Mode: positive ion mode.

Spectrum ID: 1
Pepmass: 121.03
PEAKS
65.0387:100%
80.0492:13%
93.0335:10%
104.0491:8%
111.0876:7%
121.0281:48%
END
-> Fragments with one fitting formula: 93.0335 C6H5O+, 65.0387 C5H5+. Formula: undetermined. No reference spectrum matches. Eluted at 4.9 min.

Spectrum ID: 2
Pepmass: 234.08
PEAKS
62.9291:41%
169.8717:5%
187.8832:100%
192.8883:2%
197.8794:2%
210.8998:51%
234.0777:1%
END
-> Reads as inorganic or metal-containing ion. Eluted at 4.9 min.

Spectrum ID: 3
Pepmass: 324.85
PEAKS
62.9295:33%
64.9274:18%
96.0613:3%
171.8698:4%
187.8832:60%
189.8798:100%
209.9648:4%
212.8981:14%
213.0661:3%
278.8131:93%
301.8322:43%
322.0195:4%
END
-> Reads as inorganic or metal-containing ion. Eluted at 4.9 min.

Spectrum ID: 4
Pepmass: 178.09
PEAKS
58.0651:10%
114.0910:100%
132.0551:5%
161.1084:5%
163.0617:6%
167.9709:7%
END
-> Fragments with one fitting formula: 114.0910 C6H12NO+, 58.0651 C3H8N+. Formula: undetermined. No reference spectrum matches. Eluted at 4.9 min.

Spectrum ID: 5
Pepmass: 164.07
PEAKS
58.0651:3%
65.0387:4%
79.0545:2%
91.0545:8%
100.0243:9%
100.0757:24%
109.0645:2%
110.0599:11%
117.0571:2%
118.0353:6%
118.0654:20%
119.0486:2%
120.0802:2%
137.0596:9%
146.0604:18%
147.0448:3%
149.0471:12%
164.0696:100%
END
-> Fragments with one fitting formula: 137.0596 C8H9O2+, 118.0654 C8H8N+, 110.0599 C6H8NO+, 109.0645 C7H9O+, 100.0757 C5H10NO+, 91.0545 C7H7+, 79.0545 C6H7+, 65.0387 C5H5+, 58.0651 C3H8N+. Often a marker: 91.0545 (benzyl or tropylium); isomers are possible. Formula: undetermined. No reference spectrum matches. Eluted at 4.9 min.

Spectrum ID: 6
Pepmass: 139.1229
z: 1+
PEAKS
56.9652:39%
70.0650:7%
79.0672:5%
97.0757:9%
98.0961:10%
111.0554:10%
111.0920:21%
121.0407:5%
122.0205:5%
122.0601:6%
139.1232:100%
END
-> Fragments with one fitting formula: 111.0920 C6H11N2+, 98.0961 C6H12N+, 97.0757 C5H9N2+, 70.0650 C4H8N+. Often a marker: 70.0650 (proline immonium); isomers are possible. Formula: undetermined. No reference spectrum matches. Eluted at 4.9 min.

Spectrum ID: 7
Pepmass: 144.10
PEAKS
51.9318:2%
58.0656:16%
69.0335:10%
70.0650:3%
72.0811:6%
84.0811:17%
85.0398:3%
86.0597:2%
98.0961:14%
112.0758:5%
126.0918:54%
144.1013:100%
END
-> Fragments with one fitting formula: 98.0961 C6H12N+, 85.0398 C3H5N2O+, 72.0811 C4H10N+, 70.0650 C4H8N+, 69.0335 C4H5O+. Formula: undetermined. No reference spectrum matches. Eluted at 5.0 min.

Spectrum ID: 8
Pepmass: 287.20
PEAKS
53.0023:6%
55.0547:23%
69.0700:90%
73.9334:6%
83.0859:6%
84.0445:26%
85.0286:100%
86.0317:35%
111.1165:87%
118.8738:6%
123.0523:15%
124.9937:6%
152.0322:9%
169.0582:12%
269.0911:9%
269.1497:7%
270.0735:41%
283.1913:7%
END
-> Fragments with one fitting formula: 111.1165 C8H15+, 85.0286 C4H5O2+, 84.0445 C4H6NO+, 83.0859 C6H11+, 69.0700 C5H9+, 55.0547 C4H7+. Often a marker: 84.0445 (glutamate or glutamine fragment); isomers are possible. Formula: undetermined. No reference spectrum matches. Eluted at 5.0 min.

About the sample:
Source: Homo sapiens
Instrument: Q Exactive
Sample metadata: smoking: ExSmoker; extract: chloroform/methanol/water (1:3:1); method: pHILIC, Q Exactive, positive mode MS/MS; clinical group: resistant hypertension patients; material: urine
Study: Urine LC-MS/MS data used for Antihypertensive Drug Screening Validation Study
